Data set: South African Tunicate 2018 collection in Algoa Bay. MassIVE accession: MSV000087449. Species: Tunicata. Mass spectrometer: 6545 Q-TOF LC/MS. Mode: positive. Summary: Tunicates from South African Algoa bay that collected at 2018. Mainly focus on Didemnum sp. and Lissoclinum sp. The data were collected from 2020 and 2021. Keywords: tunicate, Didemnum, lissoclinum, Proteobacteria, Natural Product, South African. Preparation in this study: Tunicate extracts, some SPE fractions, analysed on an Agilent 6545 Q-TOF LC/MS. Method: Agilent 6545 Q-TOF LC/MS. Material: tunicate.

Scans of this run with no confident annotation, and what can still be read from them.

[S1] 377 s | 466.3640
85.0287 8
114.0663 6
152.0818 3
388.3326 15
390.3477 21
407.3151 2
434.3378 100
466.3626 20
Candidate ion formulas, none certain: C26H48N3O4+, score 0.90. If right, neutral C26H47N3O4, [M+H]+. Assuming C26H48N3O4+: fragments: 434.3378 C25H44N3O3+, 390.3477 C24H44N3O+, 388.3326 C24H42N3O+, 114.0663 C4H8N3O+, 85.0287 C4H5O2+. Mass differences fit CH4O to 434.3378.

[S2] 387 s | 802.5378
83.0854 7 C6H11+
86.0966 63 C5H12N+
93.0696 7 C7H9+
95.0853 9 C7H11+
105.0697 9 C8H9+
120.9662 7
121.1013 6 C9H13+
124.9996 7
146.9818 100 C2H5NaO4P+
162.8537 6
184.0735 87
197.0574 6
374.6594 6
479.2174 7
597.4858 15
603.7356 8
617.4110 32
619.4711 98
743.4631 57 C41H69NaO8P+ (loss of C3H9N)
802.5283 44 C44H78NNaO8P+ precursor
Ion C44H78NNaO8P+, likely [M+Na]+ of C44H78NO8P; structure open. Class: Glycerophospholipids. Confidence 0.89.

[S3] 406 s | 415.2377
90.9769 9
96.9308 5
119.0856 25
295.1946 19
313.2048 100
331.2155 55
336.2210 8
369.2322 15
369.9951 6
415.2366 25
Candidate ion formulas, none certain: C27H31N2O2+, score 0.86; C19H35N4O4S+, score 0.09. If right, neutral C27H30N2O2, [M+H]+. Assuming C27H31N2O2+: peaks explained: 369.2322 C26H29N2+, 331.2155 C23H27N2+, 119.0856 C9H11+. Mass differences fit CH2O2 to 369.2322.

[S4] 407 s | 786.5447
81.0699 7 C6H9+
83.0857 23 C6H11+
85.1013 6 C6H13+
86.0965 51 C5H12N+
91.9014 6
95.0855 6 C7H11+
97.1012 12 C7H13+
111.1171 7 C8H15+
146.9816 50 C2H5NaO4P+
177.0903 5 C11H13O2+
184.0736 59
243.1596 6 C13H23O4+
263.7154 7
383.8717 6
391.2069 8
532.2307 8
535.7891 6
589.6244 6
603.4741 45
645.4677 11
727.4659 100 C41H69NaO7P+ (loss of C3H9N)
786.5410 25 C44H78NNaO7P+ precursor
Ion C44H78NNaO7P+, likely [M+Na]+ of C44H78NO7P; structure open. Class: Glycerophospholipids. Confidence 0.87.

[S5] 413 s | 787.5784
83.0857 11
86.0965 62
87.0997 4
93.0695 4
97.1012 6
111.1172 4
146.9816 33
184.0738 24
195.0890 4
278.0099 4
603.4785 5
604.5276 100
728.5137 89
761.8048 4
Fragments with one fitting formula: 97.1012 C7H13+, 86.0965 C5H12N+, 83.0857 C6H11+.

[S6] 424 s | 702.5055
85.1012 15 C6H13+
86.0965 54 C5H12N+
104.1070 9 C5H14NO+
130.8718 4
146.9819 67 C2H5NaO4P+
184.0733 87
222.0302 4
272.0825 4
497.4502 11
519.4386 81
643.3381 5
643.4338 100 C33H65NaO8P+ (loss of C3H9N)
702.5053 60 C36H74NNaO8P+ precursor
A weak lead: PC O-28:0;O, C36H74NO8P, [M+Na]+. Confidence 0.53.

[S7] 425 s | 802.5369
79.0545 5 C6H7+
81.0699 6 C6H9+
86.0965 55 C5H12N+
91.0542 9 C7H7+
95.0855 5 C7H11+
113.9316 5
120.9661 7
131.0857 5 C10H11+
146.9817 82 C2H5NaO4P+
184.0732 100
196.0736 6
222.8290 5
283.2627 16 C18H35O2+
368.6887 6
463.9558 6
479.2154 5 C23H37NaO7P+
597.4893 8 C39H65O4+
617.4131 8 C31H63NaO8P+ (loss of C13H15N)
619.4698 91
743.4594 48 C41H69NaO8P+ (loss of C3H9N)
757.1137 6
802.5380 45 C44H78NNaO8P+ precursor
Ion formula probably C44H78NNaO8P+. Class: Glycerophospholipids. A better scan would help confirm this. Confidence 0.86.

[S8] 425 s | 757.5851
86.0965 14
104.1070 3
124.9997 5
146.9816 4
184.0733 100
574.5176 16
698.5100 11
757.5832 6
Mass differences fit C3H9N to 698.5100. Fragments with one fitting formula: 86.0965 C5H12N+.

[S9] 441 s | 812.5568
79.0543 5 C6H7+
81.0700 32 C6H9+
83.0857 9 C6H11+
86.0965 75 C5H12N+
93.0700 4
95.0856 39 C7H11+
97.1010 7 C7H13+
105.0703 3
109.1012 18 C8H13+
121.1012 5 C9H13+
146.9817 86 C2H5NaO4P+
159.1620 4
184.0734 60
234.0043 4
307.8189 3
309.1649 4
534.0429 4
607.5067 7
629.4857 79
694.3105 4
753.4827 100 C43H71NaO7P+ (loss of C3H9N)
812.5573 43 C46H80NNaO7P+ precursor
Probably PC O-38:7, C46H80NO7P, as [M+Na]+. Confidence 0.84.

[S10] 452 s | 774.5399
79.0545 2
81.0700 2
85.1012 20 C6H13+
86.0965 48 C5H12N+
93.0699 2
95.0855 3
146.9816 62 C2H5NaO4P+
184.0731 6
569.4919 9
591.4741 46
715.4667 100 C40H69NaO7P+ (loss of C3H9N)
774.5398 41 C43H78NNaO7P+ precursor
Ion C43H78NNaO7P+, likely [M+Na]+ of C43H78NO7P; structure open. Class: Glycerophospholipids. Confidence 0.85.

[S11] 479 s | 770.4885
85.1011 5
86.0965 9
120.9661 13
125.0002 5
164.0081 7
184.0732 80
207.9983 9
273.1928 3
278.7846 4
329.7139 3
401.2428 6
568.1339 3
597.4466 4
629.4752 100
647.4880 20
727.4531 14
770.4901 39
Fragments with one fitting formula: 86.0965 C5H12N+, 85.1011 C6H13+.

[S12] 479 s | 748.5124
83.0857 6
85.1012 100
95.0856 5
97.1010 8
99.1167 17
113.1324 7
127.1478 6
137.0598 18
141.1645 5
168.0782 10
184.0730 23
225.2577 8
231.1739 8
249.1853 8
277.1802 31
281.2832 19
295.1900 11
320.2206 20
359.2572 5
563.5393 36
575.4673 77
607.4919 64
Candidate ion formulas, none certain: C39H75NO10P+, score 0.40. Mass differences fit C2H8NO4P to 607.4919. Fragments with one fitting formula: 141.1645 C10H21+, 127.1478 C9H19+, 113.1324 C8H17+, 99.1167 C7H15+, 97.1010 C7H13+, 85.1012 C6H13+, 83.0857 C6H11+.

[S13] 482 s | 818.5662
83.0856 9 C6H11+
86.0965 32 C5H12N+
95.0854 2
97.1012 9 C7H13+
111.1168 4
146.9816 12 C2H5NaO4P+
184.0732 11
255.2677 3
635.5006 100
759.4928 51 C42H73NaO8P+ (loss of C3H9N)
818.5671 24 C45H82NNaO8P+ precursor
Ion C45H82NNaO8P+, likely [M+Na]+ of C45H82NO8P; structure open. Class: Glycerophospholipids. Confidence 0.82.

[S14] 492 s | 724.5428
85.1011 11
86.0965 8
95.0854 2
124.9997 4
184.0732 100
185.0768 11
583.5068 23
Fragments with one fitting formula: 86.0965 C5H12N+, 85.1011 C6H13+.

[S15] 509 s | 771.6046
81.0699 3
83.1073 2
85.9029 3
86.0964 41 C5H12N+
95.0850 3
104.1071 4
106.0739 3
120.9665 3
124.9996 4
146.9815 19 C2H5NaO4P+
149.1537 4
184.0732 100
185.0755 4
207.9972 7 C3H8NNaO6P+
214.8321 3
398.4734 3
424.2735 3
588.5314 73
712.5250 50 C38H76NNaO7P+ (loss of C3H9N)
771.5990 40 C41H85N2NaO7P+ precursor
Ion formula probably C41H85N2NaO7P+. Confidence 0.72.

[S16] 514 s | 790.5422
86.0965 13 C5H12N+
95.0854 4 C7H11+
120.9659 20
124.9997 5 C2H6O4P+
137.0599 6 C8H9O2+
145.9980 3
146.9815 10
164.0082 16
184.0732 100
277.1791 6 C17H25O3+
359.2588 5 C23H35O3+
381.2407 11
400.2596 6 C21H39NO4P+
479.2162 18 C25H36O7P+
522.2589 26 C27H41NO7P+
607.4674 9
617.4800 6
649.5031 4
715.4640 3
731.4673 7 C42H68O8P+ (loss of C3H9N)
758.5069 11
790.5458 6 C45H77NO8P+ precursor
Ion formula probably C45H77NO8P+. Class: Glycerophospholipids. Confidence 0.65.

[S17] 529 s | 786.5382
79.0544 7 C6H7+
81.0701 4 C6H9+
83.0857 9 C6H11+
86.0966 56 C5H12N+
91.0542 4 C7H7+
93.0697 11 C7H9+
95.0854 12 C7H11+
109.1008 5 C8H13+
121.1017 6 C9H13+
146.9816 100 C2H5NaO4P+
184.0731 55
185.0775 5
266.8439 4
279.2685 14 C19H35O+
304.9180 4
334.4001 4
462.2193 4
603.4730 34
613.5195 6
727.3402 7
727.4669 91 C41H69NaO7P+ (loss of C3H9N)
786.5380 44 C44H78NNaO7P+ precursor
Ion formula probably C44H78NNaO7P+. Confidence 0.74.

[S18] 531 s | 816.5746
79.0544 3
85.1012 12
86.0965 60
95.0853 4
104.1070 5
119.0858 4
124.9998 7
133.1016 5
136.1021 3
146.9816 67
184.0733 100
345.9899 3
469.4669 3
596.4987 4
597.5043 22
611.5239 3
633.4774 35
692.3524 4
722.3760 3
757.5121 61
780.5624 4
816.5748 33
Fragments with one fitting formula: 133.1016 C10H13+, 104.1070 C5H14NO+, 86.0965 C5H12N+, 85.1012 C6H13+.

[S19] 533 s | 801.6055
86.0965 37 C5H12N+
104.1069 2
146.9817 17 C2H5NaO4P+
184.0733 30
185.0766 3
321.2770 2
596.5439 2
618.5399 100
742.5296 53
801.6041 32 C42H87N2NaO8P+ precursor
Ion C42H87N2NaO8P+, likely [M+Na]+ of C42H87N2O8P; structure open. A better scan would help confirm this. Confidence 0.71.

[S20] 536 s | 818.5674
79.0542 5 C6H7+
81.0702 5 C6H9+
83.0856 9 C6H11+
86.0965 67 C5H12N+
89.0598 5
91.0543 6 C7H7+
95.0854 6 C7H11+
97.1012 11 C7H13+
105.0702 4
111.1168 4
117.0691 5 C9H9+
119.0855 4
131.0852 7 C10H11+
145.1010 4
146.9817 45 C2H5NaO4P+
184.0733 82
196.0738 6
373.2734 19
381.2416 3
635.5005 100
759.4929 84 C42H73NaO8P+ (loss of C3H9N)
818.5684 40 C45H82NNaO8P+ precursor
Ion C45H82NNaO8P+, likely [M+Na]+ of C45H82NO8P; structure open. Class: Glycerophospholipids. Confidence 0.81.

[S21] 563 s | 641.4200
95.0855 15 C7H11+
97.0648 29 C6H9O+
113.0961 65 C7H13O+
137.0958 3
155.1066 100 C9H15O2+
[M+H]+ of C42H56O5; best candidate, uncertain: Crassostreaxanthin A acetate, CC(=O)CC1CC(C)C(C)(CC(=O)C(C)=CC=CC(C)=CC=CC=C(C)C=CC=C(C)C#CC2=C(C)CC(OC(C)=O)CC2(C)C)O1. Confidence 0.66.
Candidates for C42H56O5 [M+H]+, with the chance of each: 66% Crassostreaxanthin A acetate, CC(=O)CC1CC(C)C(C)(CC(=O)C(C)=CC=CC(C)=CC=CC=C(C)C=CC=C(C)C#CC2=C(C)CC(OC(C)=O)CC2(C)C)O1; 34% other

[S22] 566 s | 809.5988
86.0965 9 C5H12N+
105.0697 3
119.0852 3
124.9999 7 C2H6O4P+
133.1013 4
145.1016 4 C11H13+
161.0971 3
167.1067 4 C10H15O2+
182.1536 16 C11H20NO+
183.1564 5
184.0732 100
185.0762 11
186.0786 3
189.1266 3
203.1439 7 C14H19O+
233.1535 6 C15H21O2+
269.1893 4
281.1880 5 C13H30O4P+
329.2733 3
717.5396 6
769.1381 4
809.5921 13 C42H86N2O10P+ precursor
A weak lead: PC 34:1;O2, C42H82NO10P, [M+NH4]+. Confidence 0.56.
